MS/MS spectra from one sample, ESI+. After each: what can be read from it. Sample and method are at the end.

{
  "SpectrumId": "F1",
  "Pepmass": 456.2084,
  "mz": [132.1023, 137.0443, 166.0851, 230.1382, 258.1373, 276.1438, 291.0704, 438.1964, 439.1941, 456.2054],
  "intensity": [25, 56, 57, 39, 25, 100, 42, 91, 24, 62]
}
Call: Mass differences fit H2O to 438.1964, C6H12O6 to 276.1438, C12H20O10 to 132.1023. C18H34NO12+; most likely C18H33NO12 as [M+H]+. No structure assigned. This scan alone may not settle the call. RT 1.1 min.
Ranked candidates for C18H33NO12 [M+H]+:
CC(C)CC(NCC1(O)OCC(O)C(OC2OC(CO)C(O)C(O)C2O)C1O)C(=O)O: 26%
CC(C)CC(NCC1(O)OC(CO)C(OC2OC(CO)C(O)C(O)C2O)C1O)C(=O)O: 16%
not listed: 58%

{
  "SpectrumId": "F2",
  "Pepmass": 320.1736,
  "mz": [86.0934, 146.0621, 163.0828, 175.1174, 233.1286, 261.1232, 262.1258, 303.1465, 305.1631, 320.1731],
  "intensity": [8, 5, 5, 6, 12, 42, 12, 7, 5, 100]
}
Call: Mass differences fit NH3 to 303.1465. No confident formula. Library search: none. RT 1.1 min.

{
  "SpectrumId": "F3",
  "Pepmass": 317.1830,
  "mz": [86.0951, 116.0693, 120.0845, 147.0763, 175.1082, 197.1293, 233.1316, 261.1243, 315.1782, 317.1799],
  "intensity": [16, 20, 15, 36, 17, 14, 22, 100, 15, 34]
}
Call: Best ion formula, uncertain: C13H25N4O5+. This scan alone may not settle the call. RT 1.1 min.

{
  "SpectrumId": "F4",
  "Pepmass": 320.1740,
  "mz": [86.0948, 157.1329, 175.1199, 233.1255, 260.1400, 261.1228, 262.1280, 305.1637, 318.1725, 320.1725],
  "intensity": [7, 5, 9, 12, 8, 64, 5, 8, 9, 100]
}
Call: No confident formula. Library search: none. RT 1.1 min.

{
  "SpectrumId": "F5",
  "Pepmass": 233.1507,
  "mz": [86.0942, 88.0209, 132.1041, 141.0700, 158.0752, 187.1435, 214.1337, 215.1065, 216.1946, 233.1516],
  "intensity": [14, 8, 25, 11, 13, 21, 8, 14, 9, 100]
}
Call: Mass differences fit CH2O2 to 187.1435. No confident formula. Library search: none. RT 1.1 min.

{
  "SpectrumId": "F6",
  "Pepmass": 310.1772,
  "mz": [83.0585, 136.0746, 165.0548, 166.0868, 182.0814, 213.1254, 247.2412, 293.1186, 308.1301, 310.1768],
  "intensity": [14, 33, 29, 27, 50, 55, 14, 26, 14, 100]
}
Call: Small ions: 166.0868 C9H12NO2+. No confident formula. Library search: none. RT 1.1 min.

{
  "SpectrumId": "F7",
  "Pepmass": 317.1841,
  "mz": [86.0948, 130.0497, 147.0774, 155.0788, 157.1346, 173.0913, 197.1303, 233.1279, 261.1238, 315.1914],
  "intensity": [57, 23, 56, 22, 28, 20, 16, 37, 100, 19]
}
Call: Best ion formula, uncertain: C13H25N4O5+. This scan alone may not settle the call. RT 1.1 min.

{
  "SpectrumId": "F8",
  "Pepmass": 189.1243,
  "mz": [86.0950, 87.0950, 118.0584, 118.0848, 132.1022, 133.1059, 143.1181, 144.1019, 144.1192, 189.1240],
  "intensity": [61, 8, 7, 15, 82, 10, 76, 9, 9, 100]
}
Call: Mass differences fit CH3NO to 144.1019, CH2O2 to 143.1181. Likely Gly-Leu, CC(C)CC(NC(=O)CN)C(=O)O or a close isomer (C8H16N2O3, [M+H]+). Likely class: Carboxylic acids and derivatives. This scan alone may not settle the call. RT 1.2 min.
Ranked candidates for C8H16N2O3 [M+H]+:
Gly-Leu, CC(C)CC(NC(=O)CN)C(=O)O: 75%
Gly-Ile, CCC(C)C(NC(=O)CN)C(=O)O: 3%
not listed: 22%

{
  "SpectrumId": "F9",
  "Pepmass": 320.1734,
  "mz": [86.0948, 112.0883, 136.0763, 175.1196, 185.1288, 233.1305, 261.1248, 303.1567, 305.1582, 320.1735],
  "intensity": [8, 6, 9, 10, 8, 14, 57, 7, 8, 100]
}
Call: Small ions: 136.0763 C8H10NO+. No confident formula. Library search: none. RT 1.2 min.

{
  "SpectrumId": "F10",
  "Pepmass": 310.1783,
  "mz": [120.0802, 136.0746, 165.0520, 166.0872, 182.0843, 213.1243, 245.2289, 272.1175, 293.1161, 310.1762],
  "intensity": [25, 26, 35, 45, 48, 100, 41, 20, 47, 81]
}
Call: Small ions: 120.0802 C8H10N+. No confident formula. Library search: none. RT 1.2 min.

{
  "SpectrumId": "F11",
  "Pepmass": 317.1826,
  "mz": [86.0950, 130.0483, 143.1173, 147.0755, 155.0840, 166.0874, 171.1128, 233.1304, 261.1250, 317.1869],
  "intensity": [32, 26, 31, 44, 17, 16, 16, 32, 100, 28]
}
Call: Best ion formula, uncertain: C13H25N4O5+. This scan alone may not settle the call. RT 1.2 min.

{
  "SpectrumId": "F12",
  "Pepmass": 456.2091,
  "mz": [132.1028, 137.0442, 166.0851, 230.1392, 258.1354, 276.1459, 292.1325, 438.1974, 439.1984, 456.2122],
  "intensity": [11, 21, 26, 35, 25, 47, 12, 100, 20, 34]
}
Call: Mass differences fit H2O to 438.1974, C6H12O6 to 276.1459, C12H20O10 to 132.1028. Best ion formula, uncertain: C18H34NO12+. This scan alone may not settle the call. RT 1.2 min.
Ranked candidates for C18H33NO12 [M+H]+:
CC(C)CC(NCC1(O)OCC(O)C(OC2OC(CO)C(O)C(O)C2O)C1O)C(=O)O: 15%
CC(C)CC(NCC1(O)OC(CO)C(OC2OC(CO)C(O)C(O)C2O)C1O)C(=O)O: 9%
not listed: 76%

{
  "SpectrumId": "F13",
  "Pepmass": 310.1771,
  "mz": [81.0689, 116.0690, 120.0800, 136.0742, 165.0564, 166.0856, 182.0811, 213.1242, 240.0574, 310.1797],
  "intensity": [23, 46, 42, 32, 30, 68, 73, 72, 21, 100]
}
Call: Small ions: 120.0800 C8H10N+, 81.0689 C6H9+. Candidate ion formulas, none certain: C15H24N3O4+, score 0.16. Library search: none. RT 1.2 min.

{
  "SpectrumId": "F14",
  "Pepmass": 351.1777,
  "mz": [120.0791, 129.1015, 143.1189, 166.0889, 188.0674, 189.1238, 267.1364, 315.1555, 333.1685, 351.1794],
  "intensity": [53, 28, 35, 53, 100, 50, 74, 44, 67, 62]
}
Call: Mass differences fit 2 H2O to 315.1555, C6H10O5 to 189.1238. No confident formula. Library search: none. RT 1.2 min.

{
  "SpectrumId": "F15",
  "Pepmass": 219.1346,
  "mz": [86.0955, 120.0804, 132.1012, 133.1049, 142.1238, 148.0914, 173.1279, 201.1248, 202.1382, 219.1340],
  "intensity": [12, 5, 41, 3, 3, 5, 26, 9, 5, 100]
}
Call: Mass differences fit CH2O2 to 173.1279. Tentatively Serylleucine, CC(C)CC(NC(=O)C(N)CO)C(=O)O or a related isomer (C9H18N2O4, [M+H]+). Likely class: Carboxylic acids and derivatives. This scan alone may not settle the call. RT 1.2 min.
Ranked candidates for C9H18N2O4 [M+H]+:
Serylleucine, CC(C)CC(NC(=O)C(N)CO)C(=O)O: 40%
CC(C)CC(NC(=O)C(O)CN)C(=O)O: 4%
not listed: 56%

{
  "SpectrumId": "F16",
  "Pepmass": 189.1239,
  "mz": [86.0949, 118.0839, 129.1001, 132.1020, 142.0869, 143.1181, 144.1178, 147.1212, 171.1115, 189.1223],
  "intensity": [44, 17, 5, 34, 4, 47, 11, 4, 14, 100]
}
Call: Mass differences fit H2O to 171.1115, CH2O2 to 143.1181. Composition C8H17N2O3+; not identified further. This scan alone may not settle the call. RT 1.2 min.

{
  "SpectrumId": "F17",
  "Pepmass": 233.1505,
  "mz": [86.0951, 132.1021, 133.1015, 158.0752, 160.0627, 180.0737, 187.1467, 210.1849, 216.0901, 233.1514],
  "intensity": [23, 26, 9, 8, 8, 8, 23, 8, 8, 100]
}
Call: Small ions: 132.1021 C6H14NO2+. No confident formula. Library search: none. RT 1.2 min.

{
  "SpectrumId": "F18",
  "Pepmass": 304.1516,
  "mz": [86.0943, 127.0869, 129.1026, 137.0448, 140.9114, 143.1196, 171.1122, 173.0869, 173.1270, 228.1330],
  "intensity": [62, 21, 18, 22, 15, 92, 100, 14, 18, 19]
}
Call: Small ions: 129.1026 C6H13N2O+, 127.0869 C6H11N2O+. No confident formula. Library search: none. RT 1.2 min.

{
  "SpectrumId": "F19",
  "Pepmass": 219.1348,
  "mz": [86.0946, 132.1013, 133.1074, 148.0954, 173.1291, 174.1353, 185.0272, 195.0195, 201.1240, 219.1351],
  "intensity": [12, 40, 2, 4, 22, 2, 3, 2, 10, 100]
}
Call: Mass differences fit H2O to 201.1240, CH2O2 to 173.1291. C9H19N2O4+; most likely C9H18N2O4 as [M+H]+. No structure assigned. Likely class: Carboxylic acids and derivatives. This scan alone may not settle the call. RT 1.2 min.
Ranked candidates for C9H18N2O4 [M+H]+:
Serylleucine, CC(C)CC(NC(=O)C(N)CO)C(=O)O: 31%
Ser-Ile, CCC(C)C(NC(=O)C(N)CO)C(=O)O: 8%
not listed: 61%

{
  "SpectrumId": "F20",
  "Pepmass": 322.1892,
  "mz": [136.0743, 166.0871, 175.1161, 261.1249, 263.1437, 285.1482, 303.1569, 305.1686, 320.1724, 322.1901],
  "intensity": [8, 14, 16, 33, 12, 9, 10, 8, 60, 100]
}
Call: No confident formula. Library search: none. RT 1.2 min.

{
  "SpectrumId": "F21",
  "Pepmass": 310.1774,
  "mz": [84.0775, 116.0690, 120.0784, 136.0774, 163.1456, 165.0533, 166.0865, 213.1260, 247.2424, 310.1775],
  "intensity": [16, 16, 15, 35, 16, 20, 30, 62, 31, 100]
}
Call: No confident formula. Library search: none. RT 1.2 min.

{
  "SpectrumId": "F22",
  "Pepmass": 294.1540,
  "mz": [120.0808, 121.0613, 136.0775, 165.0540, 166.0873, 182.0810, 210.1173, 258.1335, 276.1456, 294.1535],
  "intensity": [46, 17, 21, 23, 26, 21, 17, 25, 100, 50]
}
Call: Best ion formula, uncertain: C12H24NO7+. This scan alone may not settle the call. RT 1.2 min.

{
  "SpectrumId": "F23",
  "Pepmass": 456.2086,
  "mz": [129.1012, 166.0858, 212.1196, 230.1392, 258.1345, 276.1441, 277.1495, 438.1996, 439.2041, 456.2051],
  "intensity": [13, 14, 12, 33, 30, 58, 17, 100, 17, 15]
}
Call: Mass differences fit C6H12O6 to 276.1441. No confident formula. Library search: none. RT 1.2 min.

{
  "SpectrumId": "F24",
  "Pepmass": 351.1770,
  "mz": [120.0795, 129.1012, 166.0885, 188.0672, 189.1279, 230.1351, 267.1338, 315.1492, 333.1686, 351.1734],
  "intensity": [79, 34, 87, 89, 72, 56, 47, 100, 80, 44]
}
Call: Best ion formula, uncertain: C14H27N2O8+. This scan alone may not settle the call. RT 1.2 min.

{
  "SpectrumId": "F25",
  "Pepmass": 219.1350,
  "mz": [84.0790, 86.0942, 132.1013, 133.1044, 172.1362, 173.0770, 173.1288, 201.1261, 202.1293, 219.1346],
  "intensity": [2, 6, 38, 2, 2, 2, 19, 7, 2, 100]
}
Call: Mass differences fit CH2O2 to 173.1288. C9H19N2O4+; most likely C9H18N2O4 as [M+H]+. No structure assigned. Likely class: Carboxylic acids and derivatives. This scan alone may not settle the call. RT 1.2 min.
Ranked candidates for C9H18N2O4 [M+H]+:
Serylleucine, CC(C)CC(NC(=O)C(N)CO)C(=O)O: 31%
Ser-Ile, CCC(C)C(NC(=O)C(N)CO)C(=O)O: 8%
not listed: 61%

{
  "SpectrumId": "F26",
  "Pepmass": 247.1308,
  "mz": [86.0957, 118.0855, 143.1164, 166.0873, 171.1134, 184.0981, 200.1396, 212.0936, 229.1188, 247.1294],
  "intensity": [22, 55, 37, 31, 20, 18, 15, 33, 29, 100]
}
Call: Mass differences fit H2O to 229.1188, H2O + NH3 to 212.0936. Composition C10H19N2O5+; not identified further. This scan alone may not settle the call. RT 1.2 min.

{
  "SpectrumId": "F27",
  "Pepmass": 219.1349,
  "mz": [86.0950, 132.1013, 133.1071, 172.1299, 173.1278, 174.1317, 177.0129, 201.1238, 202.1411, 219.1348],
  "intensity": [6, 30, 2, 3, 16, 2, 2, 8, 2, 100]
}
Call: Mass differences fit H2O to 201.1238, CH2O2 to 173.1278. Tentatively Serylleucine, CC(C)CC(NC(=O)C(N)CO)C(=O)O or a related isomer (C9H18N2O4, [M+H]+). Likely class: Carboxylic acids and derivatives. This scan alone may not settle the call. RT 1.2 min.
Ranked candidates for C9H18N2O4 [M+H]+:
Serylleucine, CC(C)CC(NC(=O)C(N)CO)C(=O)O: 54%
Ser-Ile, CCC(C)C(NC(=O)C(N)CO)C(=O)O: 7%
not listed: 39%

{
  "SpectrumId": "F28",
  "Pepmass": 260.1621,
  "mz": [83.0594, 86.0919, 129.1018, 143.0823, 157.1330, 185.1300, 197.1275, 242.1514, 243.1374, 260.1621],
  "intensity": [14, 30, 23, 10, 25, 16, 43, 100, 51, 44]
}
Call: Mass differences fit H2O to 242.1514, C2H5NO2 to 185.1300. Composition C11H22N3O4+; not identified further. This scan alone may not settle the call. RT 1.2 min.

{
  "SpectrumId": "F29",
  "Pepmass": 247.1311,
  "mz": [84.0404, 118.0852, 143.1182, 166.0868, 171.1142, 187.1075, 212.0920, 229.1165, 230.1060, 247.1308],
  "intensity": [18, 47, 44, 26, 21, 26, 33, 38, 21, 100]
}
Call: Small ions: 143.1182 C7H15N2O+. No confident formula. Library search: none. RT 1.3 min.

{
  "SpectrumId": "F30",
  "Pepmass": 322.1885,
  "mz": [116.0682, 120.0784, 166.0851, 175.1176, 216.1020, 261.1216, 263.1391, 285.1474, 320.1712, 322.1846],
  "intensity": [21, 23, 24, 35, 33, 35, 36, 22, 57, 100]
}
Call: No confident formula. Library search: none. RT 1.3 min.

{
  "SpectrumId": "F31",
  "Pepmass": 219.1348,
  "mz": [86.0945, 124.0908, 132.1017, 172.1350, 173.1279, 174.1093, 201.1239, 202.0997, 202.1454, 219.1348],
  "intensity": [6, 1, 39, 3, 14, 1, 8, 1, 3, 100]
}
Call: Mass differences fit H2O to 201.1239, CH2O2 to 173.1279. C9H19N2O4+; most likely C9H18N2O4 as [M+H]+. No structure assigned. Likely class: Carboxylic acids and derivatives. This scan alone may not settle the call. RT 1.3 min.
Ranked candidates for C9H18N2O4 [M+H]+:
Serylleucine, CC(C)CC(NC(=O)C(N)CO)C(=O)O: 31%
Ser-Ile, CCC(C)C(NC(=O)C(N)CO)C(=O)O: 8%
not listed: 61%

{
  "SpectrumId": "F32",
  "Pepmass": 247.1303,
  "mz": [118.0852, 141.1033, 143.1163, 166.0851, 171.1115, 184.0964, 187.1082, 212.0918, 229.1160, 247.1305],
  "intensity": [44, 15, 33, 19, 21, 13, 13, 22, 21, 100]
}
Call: Mass differences fit H2O + NH3 to 212.0918, C2H4O2 to 187.1082. No confident formula. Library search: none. RT 1.3 min.

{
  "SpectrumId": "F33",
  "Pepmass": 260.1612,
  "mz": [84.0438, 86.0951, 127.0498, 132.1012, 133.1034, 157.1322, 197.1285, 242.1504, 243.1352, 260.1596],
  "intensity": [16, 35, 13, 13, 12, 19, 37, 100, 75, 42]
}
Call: Mass differences fit H2O to 242.1504. C11H22N3O4+; most likely C11H21N3O4 as [M+H]+. No structure assigned. This scan alone may not settle the call. RT 1.3 min.

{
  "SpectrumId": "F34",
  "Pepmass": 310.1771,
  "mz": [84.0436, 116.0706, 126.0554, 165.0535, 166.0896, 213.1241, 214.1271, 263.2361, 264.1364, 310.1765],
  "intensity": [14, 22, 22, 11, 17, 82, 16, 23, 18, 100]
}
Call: Assigned ions: 213.1241 C10H17N2O3+, 116.0706 C5H10NO2+. Best ion formula, uncertain: C15H24N3O4+. RT 1.3 min.
Ranked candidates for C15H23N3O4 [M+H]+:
Pro-Pro-Pro, O=C(O)C1CCCN1C(=O)C1CCCN1C(=O)C1CCCN1: 19%
not listed: 81%

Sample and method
Species: Mus musculus
Acquired on: maXis
Preparation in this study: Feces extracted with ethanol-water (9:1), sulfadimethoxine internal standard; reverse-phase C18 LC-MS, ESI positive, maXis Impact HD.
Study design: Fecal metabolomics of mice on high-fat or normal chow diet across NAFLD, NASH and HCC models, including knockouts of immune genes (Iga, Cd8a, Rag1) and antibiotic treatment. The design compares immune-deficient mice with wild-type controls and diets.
Treatment: normal chow diet
Strain: C57Bl/6
Extract: ethanol-water (9:1)
Material: feces
Genotype: Iga knockout
Health: no IgA
Method: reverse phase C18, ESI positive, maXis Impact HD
Time: 11 months
Antibiotics: none
Title: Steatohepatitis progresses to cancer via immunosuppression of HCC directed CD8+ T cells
